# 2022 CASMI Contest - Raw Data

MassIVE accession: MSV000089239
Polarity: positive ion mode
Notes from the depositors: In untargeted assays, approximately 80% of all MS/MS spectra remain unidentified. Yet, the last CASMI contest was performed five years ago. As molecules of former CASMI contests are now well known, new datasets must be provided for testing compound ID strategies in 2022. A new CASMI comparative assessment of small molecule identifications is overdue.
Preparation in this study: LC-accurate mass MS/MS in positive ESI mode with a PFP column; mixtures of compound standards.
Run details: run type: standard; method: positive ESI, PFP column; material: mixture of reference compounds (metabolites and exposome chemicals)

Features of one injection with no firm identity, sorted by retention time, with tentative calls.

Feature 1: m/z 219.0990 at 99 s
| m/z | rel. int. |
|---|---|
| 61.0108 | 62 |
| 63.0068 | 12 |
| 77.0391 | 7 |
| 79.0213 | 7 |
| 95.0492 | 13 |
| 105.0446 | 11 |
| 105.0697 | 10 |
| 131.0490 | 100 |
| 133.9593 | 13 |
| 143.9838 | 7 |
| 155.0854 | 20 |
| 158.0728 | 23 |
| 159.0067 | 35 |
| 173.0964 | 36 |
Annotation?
Ion formula probably C11H16NaO3+. The call may need more than this one scan.

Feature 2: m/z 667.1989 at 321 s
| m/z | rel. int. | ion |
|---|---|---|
| 131.0492 | 1 |  |
| 243.0630 | 5 | C12H12NaO4+ |
| 245.0629 | 2 |  |
| 285.0732 | 4 |  |
| 297.0733 | 13 | C15H14NaO5+ |
| 315.0849 | 2 |  |
| 357.0943 | 3 |  |
| 445.1257 | 10 | C24H22NaO7+ |
| 463.1360 | 100 | C24H24NaO8+ |
| 487.1367 | 2 |  |
| 505.1464 | 35 | C26H26NaO9+ |
| 667.1991 | 3 | C32H36NaO14+ (precursor) |
What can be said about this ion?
Likely CC(=O)OCC1OC(OC2(CO)OC(COC(=O)C=Cc3ccccc3)C(O)C2OC(=O)C=Cc2ccccc2)C(O)C(O)C1O or a close isomer (C32H36O14, [M+Na]+). Likely class: Cinnamic acids and derivatives. Confidence 0.72.
Structure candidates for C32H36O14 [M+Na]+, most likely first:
  72% CC(=O)OCC1OC(OC2(CO)OC(COC(=O)C=Cc3ccccc3)C(O)C2OC(=O)C=Cc2ccccc2)C(O)C(O)C1O
  28% not listed

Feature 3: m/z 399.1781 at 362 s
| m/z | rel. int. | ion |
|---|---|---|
| 57.0701 | 6 | C4H9+ |
| 164.8354 | 1 |  |
| 169.0451 | 2 |  |
| 181.0253 | 7 | C10H6NaO2+ |
| 199.0365 | 16 | C10H8NaO3+ |
| 214.0235 | 15 | C10H7NaO4+• |
| 229.0469 | 100 | C11H10NaO4+ |
| 247.9313 | 2 |  |
| 379.3250 | 1 |  |
Best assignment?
Ion formula probably C21H28NaO6+. Confidence 0.57.
